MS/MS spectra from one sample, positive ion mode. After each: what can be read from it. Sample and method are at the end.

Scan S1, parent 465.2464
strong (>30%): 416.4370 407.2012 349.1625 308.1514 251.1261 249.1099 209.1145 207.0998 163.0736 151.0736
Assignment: No annotation. It comes off at 3.5 min.

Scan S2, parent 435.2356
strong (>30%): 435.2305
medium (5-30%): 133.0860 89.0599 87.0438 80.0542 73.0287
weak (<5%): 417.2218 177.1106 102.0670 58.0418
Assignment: By mass alone: 133.0860 C6H13O3+, 89.0599 C4H9O2+, 87.0438 C4H7O2+, 73.0287 C3H5O2+. It comes off at 3.3 min.

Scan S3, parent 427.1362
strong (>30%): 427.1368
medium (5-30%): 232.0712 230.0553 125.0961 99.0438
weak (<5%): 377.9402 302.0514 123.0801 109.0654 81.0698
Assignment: Ion formula probably C21H24NaO8+. A better scan would help confirm this. It comes off at 3.2 min.
Candidates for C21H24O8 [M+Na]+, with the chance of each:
  armaosigenin, COc1cc(C(O)C(CO)Oc2c(OC)cc(C=CC=O)cc2OC)ccc1O: 0.12
  none of these: 0.88
Peak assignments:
  81.0698 = C6H9+
  99.0438 = C5H7O2+
  109.0654 = C7H9O+
  123.0801 = C8H11O+
  125.0961 = C8H13O+
  230.0553 = C11H11NaO4+•
  232.0712 = C11H13NaO4+•
  427.1368 = precursor

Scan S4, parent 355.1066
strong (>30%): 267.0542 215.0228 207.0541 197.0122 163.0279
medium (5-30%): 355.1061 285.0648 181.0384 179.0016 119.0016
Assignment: Likely metal adduct ion. It comes off at 3.1 min.

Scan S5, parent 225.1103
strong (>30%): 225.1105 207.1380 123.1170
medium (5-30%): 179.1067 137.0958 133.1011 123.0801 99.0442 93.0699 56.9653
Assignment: Ion formula probably C10H18NaO4+. A better scan would help confirm this. It comes off at 3.3 min.
Peak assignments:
  93.0699 = C7H9+
  99.0442 = C5H7O2+
  123.0801 = C8H11O+
  123.1170 = C9H15+
  133.1011 = C10H13+ (loss of H5NaO4)
  137.0958 = C9H13O+ (loss of CH5NaO3)
  225.1105 = precursor

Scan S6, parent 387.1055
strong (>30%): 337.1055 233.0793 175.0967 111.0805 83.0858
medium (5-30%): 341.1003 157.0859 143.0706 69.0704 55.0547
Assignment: Candidate ion formulas, none certain: C13H24O11P+ (score 0.50, explains 93%); C18H20NaO8+ (score 0.33, explains 96%); C15H24KO9+ (score 0.13, explains 93%). Mass differences fit CH2O2 to 341.1003. By mass alone: 157.0859 C8H13O3+, 143.0706 C7H11O3+, 111.0805 C7H11O+, 83.0858 C6H11+, 69.0704 C5H9+, 55.0547 C4H7+. It comes off at 3.5 min.

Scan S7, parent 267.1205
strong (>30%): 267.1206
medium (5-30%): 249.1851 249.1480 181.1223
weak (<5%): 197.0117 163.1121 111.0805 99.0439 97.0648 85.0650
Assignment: Ion C12H20NaO5+, likely [M+Na]+ of C12H20O5; structure open. A better scan would help confirm this. It comes off at 3.0 min.
Peak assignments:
  85.0650 = C5H9O+
  97.0648 = C6H9O+
  99.0439 = C5H7O2+
  111.0805 = C7H11O+
  163.1121 = C11H15O+
  181.1223 = C11H17O2+ (loss of CH3NaO3)
  267.1206 = precursor

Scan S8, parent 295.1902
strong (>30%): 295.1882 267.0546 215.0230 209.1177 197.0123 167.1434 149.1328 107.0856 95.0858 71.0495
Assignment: The ion is C17H27O4+. It comes off at 3.2 min.
Peak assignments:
  71.0495 = C4H7O+
  95.0858 = C7H11+
  107.0856 = C8H11+
  149.1328 = C11H17+
  167.1434 = C11H19O+
  209.1177 = C12H17O3+ (loss of C5H10O)
  295.1882 = precursor

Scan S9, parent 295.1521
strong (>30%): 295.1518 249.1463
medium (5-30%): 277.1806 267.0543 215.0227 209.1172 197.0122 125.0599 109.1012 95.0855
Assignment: Ion formula probably C14H24NaO5+. This spectrum alone may not be enough to confirm it. It comes off at 3.1 min.
Peak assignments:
  95.0855 = C7H11+
  109.1012 = C8H13+
  125.0599 = C7H9O2+
  209.1172 = C12H17O3+ (loss of C2H7NaO2)
  249.1463 = C13H22NaO3+ (loss of CH2O2)
  295.1518 = precursor

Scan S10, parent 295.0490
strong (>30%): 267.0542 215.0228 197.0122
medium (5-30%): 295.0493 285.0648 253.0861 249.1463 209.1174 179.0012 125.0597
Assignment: Likely metal adduct ion. A better scan would help confirm this. It comes off at 3.1 min.

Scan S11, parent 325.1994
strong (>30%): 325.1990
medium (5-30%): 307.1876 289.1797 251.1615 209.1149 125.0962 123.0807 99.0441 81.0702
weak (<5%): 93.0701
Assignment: Candidate ion formulas, none certain: C16H30NaO5+ (score 0.25, explains 90%). By mass alone: 125.0962 C8H13O+, 123.0807 C8H11O+, 99.0441 C5H7O2+, 93.0701 C7H9+, 81.0702 C6H9+. It comes off at 3.3 min.

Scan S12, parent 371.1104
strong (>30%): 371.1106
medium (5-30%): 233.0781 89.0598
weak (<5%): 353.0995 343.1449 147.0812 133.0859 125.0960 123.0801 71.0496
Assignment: Ion formula probably C18H20NaO7+. It comes off at 3.3 min.
Peak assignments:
  71.0496 = C4H7O+
  89.0598 = C4H9O2+
  123.0801 = C8H11O+
  125.0960 = C8H13O+
  133.0859 = C6H13O3+
  147.0812 = C10H11O+
  233.0781 = C11H14NaO4+
  353.0995 = C18H18NaO6+ (loss of H2O)
  371.1106 = precursor

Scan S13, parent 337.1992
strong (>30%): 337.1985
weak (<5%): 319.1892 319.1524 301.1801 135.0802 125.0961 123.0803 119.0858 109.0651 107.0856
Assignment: Candidate ion formulas, none certain: C17H30NaO5+ (score 0.15, explains 76%). Mass differences fit H2O to 319.1892. By mass alone: 135.0802 C9H11O+, 125.0961 C8H13O+, 123.0803 C8H11O+, 119.0858 C9H11+, 109.0651 C7H9O+, 107.0856 C8H11+. It comes off at 3.2 min.

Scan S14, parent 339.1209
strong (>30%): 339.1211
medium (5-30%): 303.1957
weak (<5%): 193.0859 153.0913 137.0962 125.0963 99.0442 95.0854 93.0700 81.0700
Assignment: By mass alone: 153.0913 C9H13O2+, 137.0962 C9H13O+, 125.0963 C8H13O+, 99.0442 C5H7O2+, 95.0854 C7H11+, 93.0700 C7H9+, 81.0700 C6H9+. It comes off at 3.6 min.

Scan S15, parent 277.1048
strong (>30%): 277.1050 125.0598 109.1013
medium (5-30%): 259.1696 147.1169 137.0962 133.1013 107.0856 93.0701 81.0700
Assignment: Ion C13H18NaO5+, likely [M+Na]+ of C13H18O5; structure open. It comes off at 3.2 min.
Peak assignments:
  81.0700 = C6H9+
  93.0701 = C7H9+
  107.0856 = C8H11+
  109.1013 = C8H13+
  125.0598 = C7H9O2+
  133.1013 = C10H13+
  137.0962 = C9H13O+
  147.1169 = C11H15+
  277.1050 = precursor

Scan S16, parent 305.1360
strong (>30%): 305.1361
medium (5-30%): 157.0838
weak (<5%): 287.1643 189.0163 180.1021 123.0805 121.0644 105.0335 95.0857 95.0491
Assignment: Ion C15H22NaO5+, likely [M+Na]+ of C15H22O5; structure open. It comes off at 3.1 min.
Peak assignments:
  95.0491 = C6H7O+
  95.0857 = C7H11+
  105.0335 = C7H5O+
  121.0644 = C8H9O+
  123.0805 = C8H11O+
  157.0838 = C6H14NaO3+
  189.0163 = C8H6NaO4+
  305.1361 = precursor

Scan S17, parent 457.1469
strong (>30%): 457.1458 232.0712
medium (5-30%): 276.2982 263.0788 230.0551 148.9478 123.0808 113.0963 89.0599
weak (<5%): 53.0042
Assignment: Ion C22H26NaO9+, likely [M+Na]+ of C22H26O9; structure open. It comes off at 3.2 min.
Candidates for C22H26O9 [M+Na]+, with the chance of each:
  COc1cc(C(=O)C(CO)Oc2c(OC)cc(C=CCO)cc2OC)cc(OC)c1O (in silico): 0.12
  COc1cc(C(O)C(CO)Oc2c(OC)cc(C=CCO)cc2OC)cc2c1OCO2 (in silico): 0.05
  none of these: 0.83
Peak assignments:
  89.0599 = C4H9O2+
  113.0963 = C7H13O+
  123.0808 = C8H11O+
  230.0551 = C11H11NaO4+•
  232.0712 = C11H13NaO4+•
  457.1458 = precursor

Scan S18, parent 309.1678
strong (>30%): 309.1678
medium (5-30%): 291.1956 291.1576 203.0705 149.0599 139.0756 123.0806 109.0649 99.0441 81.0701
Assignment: Mass differences fit H2O to 291.1576. By mass alone: 139.0756 C8H11O2+, 123.0806 C8H11O+, 109.0649 C7H9O+, 99.0441 C5H7O2+, 81.0701 C6H9+. It comes off at 3.2 min.

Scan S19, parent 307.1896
strong (>30%): 307.1888
medium (5-30%): 289.1805 271.1693 163.1121 151.0756 149.0963 123.0805 119.0857 99.0441 95.0854
Assignment: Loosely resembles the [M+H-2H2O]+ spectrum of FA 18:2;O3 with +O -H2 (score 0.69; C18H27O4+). Mass differences fit 2 H2O to 271.1693. By mass alone: 163.1121 C11H15O+, 151.0756 C9H11O2+, 149.0963 C10H13O+, 123.0805 C8H11O+, 119.0857 C9H11+, 99.0441 C5H7O2+, 95.0854 C7H11+. It comes off at 3.4 min.

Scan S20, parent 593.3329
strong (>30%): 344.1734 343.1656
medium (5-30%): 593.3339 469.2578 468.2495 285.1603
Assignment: Ion C33H45N4O6+, likely [M+H]+ of C33H44N4O6; structure open. Likely class: Tetrapyrroles and derivatives. It comes off at 3.4 min.
Candidates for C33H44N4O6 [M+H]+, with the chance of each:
  CCC1=C(C)C(Cc2[nH]c(C=C3N=C(CC4NC(=O)C(C)C4CC)C(C)=C3CCC(=O)O)c(CCC(=O)O)c2C)NC1=O (in silico): 0.16
  none of these: 0.84
Peak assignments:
  285.1603 = C17H21N2O2+
  343.1656 = C19H23N2O4+
  344.1734 = C19H24N2O4+•
  468.2495 = C26H34N3O5+
  593.3339 = precursor

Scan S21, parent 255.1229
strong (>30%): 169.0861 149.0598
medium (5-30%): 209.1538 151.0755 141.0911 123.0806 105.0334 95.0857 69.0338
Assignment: Ion C13H19O5+, likely [M+H]+ of C13H18O5; structure open. It comes off at 3.2 min.
Peak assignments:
  69.0338 = C4H5O+
  95.0857 = C7H11+
  105.0334 = C7H5O+
  123.0806 = C8H11O+
  141.0911 = C8H13O2+
  149.0598 = C9H9O2+
  151.0755 = C9H11O2+
  169.0861 = C9H13O3+ (loss of C4H6O2)

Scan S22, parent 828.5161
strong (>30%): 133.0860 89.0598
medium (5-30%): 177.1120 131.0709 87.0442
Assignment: Likely OCCOCCOCCOCCOCCOCCOCCOCCOCCOCCOCCOCCOCCOCCOCCOCCOCCOCCO (C36H74O19, [M+NH4]+). Likely class: Organooxygen compounds. It comes off at 3.0 min.
Candidates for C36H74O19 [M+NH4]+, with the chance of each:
  OCCOCCOCCOCCOCCOCCOCCOCCOCCOCCOCCOCCOCCOCCOCCOCCOCCOCCO: 0.70
  none of these: 0.30
Peak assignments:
  87.0442 = C4H7O2+
  89.0598 = C4H9O2+
  131.0709 = C6H11O3+
  133.0860 = C6H13O3+
  177.1120 = C8H17O4+

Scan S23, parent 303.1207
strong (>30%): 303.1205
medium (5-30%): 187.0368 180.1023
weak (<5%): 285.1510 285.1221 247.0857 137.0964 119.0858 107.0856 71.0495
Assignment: Ion formula probably C15H20NaO5+. It comes off at 3.4 min.
Peak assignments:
  71.0495 = C4H7O+
  107.0856 = C8H11+
  119.0858 = C9H11+
  137.0964 = C9H13O+
  187.0368 = C9H8NaO3+
  303.1205 = precursor

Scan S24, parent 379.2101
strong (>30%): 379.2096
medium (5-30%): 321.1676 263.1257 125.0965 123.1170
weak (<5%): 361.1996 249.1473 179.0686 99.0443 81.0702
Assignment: Ion formula probably C19H32NaO6+. A better scan would help confirm this. It comes off at 3.6 min.
Peak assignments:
  81.0702 = C6H9+
  99.0443 = C5H7O2+
  123.1170 = C9H15+
  125.0965 = C8H13O+
  179.0686 = C8H12NaO3+
  249.1473 = C13H22NaO3+
  263.1257 = C13H20NaO4+
  321.1676 = C16H26NaO5+ (loss of C3H6O)
  361.1996 = C19H30NaO5+ (loss of H2O)
  379.2096 = precursor

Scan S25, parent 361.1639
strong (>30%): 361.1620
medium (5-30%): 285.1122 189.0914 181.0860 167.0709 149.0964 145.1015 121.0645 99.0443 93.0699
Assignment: The ion at 181.0860 would be the monomer if this is a proton-bound dimer. Candidate ion formulas, none certain: C20H25O6+ (score 0.75, explains 83%). Under C20H25O6+: main product ions: 285.1122 C17H17O4+, 189.0914 C12H13O2+, 181.0860 C10H13O3+, 167.0709 C9H11O3+, 149.0964 C10H13O+, 145.1015 C11H13+, 121.0645 C8H9O+, 99.0443 C5H7O2+, 93.0699 C7H9+. It comes off at 3.2 min.

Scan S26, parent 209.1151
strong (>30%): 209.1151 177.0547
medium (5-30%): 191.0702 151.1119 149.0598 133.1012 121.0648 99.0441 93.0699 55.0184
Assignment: Ion formula probably C10H18NaO3+. This spectrum alone may not be enough to confirm it. It comes off at 3.3 min.
Peak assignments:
  55.0184 = C3H3O+
  93.0699 = C7H9+
  99.0441 = C5H7O2+
  121.0648 = C8H9O+ (loss of C2H9NaO2)
  133.1012 = C10H13+ (loss of H5NaO3)
  151.1119 = C10H15O+ (loss of H3NaO2)
  209.1151 = precursor

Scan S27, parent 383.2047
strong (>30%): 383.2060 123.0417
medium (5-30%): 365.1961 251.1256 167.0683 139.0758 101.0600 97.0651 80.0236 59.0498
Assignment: Ion formula probably C18H32NaO7+. This ion alone may not settle the call. It comes off at 3.4 min.
Peak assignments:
  59.0498 = C3H7O+
  97.0651 = C6H9O+
  101.0600 = C5H9O2+
  123.0417 = C5H8NaO2+
  139.0758 = C8H11O2+
  167.0683 = C7H12NaO3+
  251.1256 = C12H20NaO4+
  383.2060 = precursor

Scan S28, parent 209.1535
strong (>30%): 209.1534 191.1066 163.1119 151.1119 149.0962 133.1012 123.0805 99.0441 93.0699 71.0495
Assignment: Ion C13H21O2+, likely [M+H]+ of C13H20O2; structure open. It comes off at 3.1 min.
Candidates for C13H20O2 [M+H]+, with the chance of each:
  CC(=O)C=CC12OC1(C)CCCC2(C)C: 0.15
  3,5,5-trimethyl-4-(3-oxobutyl)cyclohex-2-en-1-one, CC(=O)CCC1C(C)=CC(=O)CC1(C)C: 0.09
  none of these: 0.76
Peak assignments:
  71.0495 = C4H7O+
  93.0699 = C7H9+
  99.0441 = C5H7O2+
  123.0805 = C8H11O+ (loss of C5H10O)
  133.1012 = C10H13+ (loss of C3H8O2)
  149.0962 = C10H13O+ (loss of C3H8O)
  151.1119 = C10H15O+ (loss of C3H6O)
  163.1119 = C11H15O+ (loss of C2H6O)
  209.1534 = precursor

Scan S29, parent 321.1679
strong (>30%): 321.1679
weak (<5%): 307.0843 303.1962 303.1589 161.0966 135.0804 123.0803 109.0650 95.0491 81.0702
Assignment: Ion formula probably C16H26NaO5+. A better scan would help confirm this. It comes off at 3.5 min.
Peak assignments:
  81.0702 = C6H9+
  95.0491 = C6H7O+
  109.0650 = C7H9O+
  123.0803 = C8H11O+
  135.0804 = C9H11O+
  161.0966 = C11H13O+
  321.1679 = precursor

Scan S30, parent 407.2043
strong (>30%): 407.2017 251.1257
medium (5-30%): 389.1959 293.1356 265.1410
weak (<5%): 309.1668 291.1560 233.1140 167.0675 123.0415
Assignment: Unassigned. It comes off at 3.4 min.

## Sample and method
Species: Homo sapiens
Acquired on: Q Exactive
Study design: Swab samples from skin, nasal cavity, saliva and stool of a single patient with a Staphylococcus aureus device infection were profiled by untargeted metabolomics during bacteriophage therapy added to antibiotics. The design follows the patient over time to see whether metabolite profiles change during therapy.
Time: day 22
Method: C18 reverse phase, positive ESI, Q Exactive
Clinical group: Staphylococcus aureus device infection
Treatment: bacteriophage therapy with antibiotics
Material: feces swab
Extract: ethanol-water (9:1)
Data set: Bacteriophage
Tags: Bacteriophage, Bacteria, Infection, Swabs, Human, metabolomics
